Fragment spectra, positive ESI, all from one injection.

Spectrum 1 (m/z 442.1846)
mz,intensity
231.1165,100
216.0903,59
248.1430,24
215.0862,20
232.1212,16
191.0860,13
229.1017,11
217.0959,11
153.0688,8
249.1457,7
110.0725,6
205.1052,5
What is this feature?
Likely formula C24H27NO7 ([M+H]+, ion C24H28NO7+). Class: Organooxygen compounds. Observed at 3.2 min.
Fragment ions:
153.0688 = C12H9+
191.0860 = C15H11+
205.1052 = C9H17O5+
215.0862 = C17H11+
229.1017 = C18H13+
231.1165 = C18H15+
248.1430 = C18H18N+ (loss of C6H10O7)
Chance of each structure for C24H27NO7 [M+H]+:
NCCC=C1c2ccccc2CC(OC2OC(C(=O)O)C(O)C(O)C2O)c2ccccc21 0.45
other 0.55

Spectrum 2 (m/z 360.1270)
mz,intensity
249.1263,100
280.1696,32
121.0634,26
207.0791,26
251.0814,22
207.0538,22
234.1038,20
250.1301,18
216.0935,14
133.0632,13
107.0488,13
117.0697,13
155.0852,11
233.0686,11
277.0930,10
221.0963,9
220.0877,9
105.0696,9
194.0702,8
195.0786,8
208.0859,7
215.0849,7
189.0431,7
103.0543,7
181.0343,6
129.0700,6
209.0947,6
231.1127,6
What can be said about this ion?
Neutral losses: SO3 to 280.1696. By mass alone: 155.0852 C12H11+, 129.0700 C10H9+, 117.0697 C9H9+, 105.0696 C8H9+, 103.0543 C8H7+. Candidate ion formulas, none certain: C19H22NO4S+ (89% of fragment height). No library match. Observed at 3.5 min.

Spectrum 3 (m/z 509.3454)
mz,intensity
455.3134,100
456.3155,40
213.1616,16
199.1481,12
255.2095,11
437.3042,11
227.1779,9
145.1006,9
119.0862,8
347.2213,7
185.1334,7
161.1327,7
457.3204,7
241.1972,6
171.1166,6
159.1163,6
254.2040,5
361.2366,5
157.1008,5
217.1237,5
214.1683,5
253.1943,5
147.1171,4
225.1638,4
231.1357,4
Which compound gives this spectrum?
Likely formula C29H48O7 ([M+H]+, ion C29H49O7+). Class: Steroids and steroid derivatives. Observed at 5.5 min.
Fragment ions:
119.0862 = C9H11+
145.1006 = C11H13+
147.1171 = C11H15+
157.1008 = C12H13+
159.1163 = C12H15+
161.1327 = C12H17+
171.1166 = C13H15+
199.1481 = C15H19+
213.1616 = C16H21+
225.1638 = C17H21+
227.1779 = C17H23+
231.1357 = C15H19O2+
253.1943 = C19H25+
255.2095 = C19H27+
347.2213 = C21H31O4+ (loss of C8H18O3)
361.2366 = C22H33O4+ (loss of C7H16O3)
437.3042 = C29H41O3+ (loss of H8O4)
455.3134 = C29H43O4+ (loss of 3 H2O)
Chance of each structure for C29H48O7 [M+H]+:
CC(CCCC(CCC(=O)O)C(=O)O)C1CCC2C3C(O)CC4CC(O)CCC4(C)C3CC(O)C12C 0.50
CC(CCCC(CCC(=O)O)C(=O)O)C1CCC2C3C(O)CC4CCC(O)CC4(C)C3CC(O)C12C 0.04
CC(CCC1(C(C)C(=O)O)OCCO1)C1CCC2C3C(O)CC4CC(O)CCC4(C)C3CC(O)C12C 0.03
other 0.43

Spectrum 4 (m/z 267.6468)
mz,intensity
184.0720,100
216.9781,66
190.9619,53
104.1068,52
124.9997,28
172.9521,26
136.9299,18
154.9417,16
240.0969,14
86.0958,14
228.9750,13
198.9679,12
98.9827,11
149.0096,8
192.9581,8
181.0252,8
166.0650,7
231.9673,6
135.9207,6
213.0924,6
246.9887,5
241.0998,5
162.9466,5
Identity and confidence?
No confident formula. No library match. Observed at 6.5 min.

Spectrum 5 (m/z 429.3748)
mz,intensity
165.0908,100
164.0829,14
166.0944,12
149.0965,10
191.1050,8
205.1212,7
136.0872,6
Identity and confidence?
Ion formula probably C29H49O2+. This scan alone may not settle the call. Observed at 10.2 min.
Fragment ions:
149.0965 = C10H13O+
165.0908 = C10H13O2+
191.1050 = C12H15O2+
205.1212 = C13H17O2+

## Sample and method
Source: Homo sapiens
Mass spectrometer: maXis
Sample metadata: material: plasma
Data set: S aureus infection biomarkers
Accession: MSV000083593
